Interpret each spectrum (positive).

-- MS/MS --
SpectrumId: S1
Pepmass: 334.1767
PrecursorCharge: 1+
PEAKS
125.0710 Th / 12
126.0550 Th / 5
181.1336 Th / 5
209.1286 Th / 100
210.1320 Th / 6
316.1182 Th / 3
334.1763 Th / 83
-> Ion C17H24N3O4+, likely [M+H]+ of C17H23N3O4; structure open. RT 2.9 min.
Assigned peaks: 334.1763 C17H24N3O4+ (precursor); 209.1286 C11H17N2O2+ (loss of C6H7NO2); 181.1336 C10H17N2O+ (loss of C7H7NO3); 125.0710 C6H9N2O+

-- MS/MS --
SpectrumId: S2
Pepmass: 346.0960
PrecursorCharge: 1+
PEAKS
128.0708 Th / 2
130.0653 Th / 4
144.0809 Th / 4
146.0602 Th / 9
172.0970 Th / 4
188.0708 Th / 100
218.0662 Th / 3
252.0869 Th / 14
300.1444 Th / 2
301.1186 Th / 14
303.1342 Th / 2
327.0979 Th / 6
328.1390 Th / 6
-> Formula candidates: C14H20NO7S+ 0.40. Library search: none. RT 2.9 min.

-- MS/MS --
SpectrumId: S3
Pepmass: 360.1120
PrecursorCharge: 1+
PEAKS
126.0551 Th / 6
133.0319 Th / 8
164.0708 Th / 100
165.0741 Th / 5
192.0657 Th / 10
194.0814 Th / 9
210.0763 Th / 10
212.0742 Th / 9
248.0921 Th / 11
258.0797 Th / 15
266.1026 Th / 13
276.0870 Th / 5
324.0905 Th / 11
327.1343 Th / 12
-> Mass differences fit 2 H2O to 324.0905. Formula candidates: C15H22NO7S+ 0.33. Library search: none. RT 2.9 min.

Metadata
Source: Herbiconiux sp. YR403
MS platform: Q Exactive
Sample metadata: extract: methanol-water (1:1); method: C18 reverse phase, positive mode, Q Exactive; material: culture supernatant; strain: Herbiconiux sp. YR403; medium: R2A
Data set: Populus trees 153 microbial isolates
Repository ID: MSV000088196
